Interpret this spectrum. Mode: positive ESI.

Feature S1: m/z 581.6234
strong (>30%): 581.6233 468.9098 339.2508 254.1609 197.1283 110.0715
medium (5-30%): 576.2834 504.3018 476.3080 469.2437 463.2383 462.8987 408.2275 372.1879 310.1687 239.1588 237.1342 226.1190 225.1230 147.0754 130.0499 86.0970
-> Small ions: 130.0499 C5H8NO3+, 86.0970 C5H12N+. Commonly read as 86.0970 (leucine or isoleucine immonium), though other structures fit. RT = 3.3 min

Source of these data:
Source given for the study: food metagenome
Acquired on: maXis
Preparation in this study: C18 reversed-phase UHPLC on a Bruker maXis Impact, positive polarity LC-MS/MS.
Sample: setting: food; material: seitan; method: maXis Impact C18 RP-UHPLC positive mode
Dataset: GFOP CMI workshop test data
Accession: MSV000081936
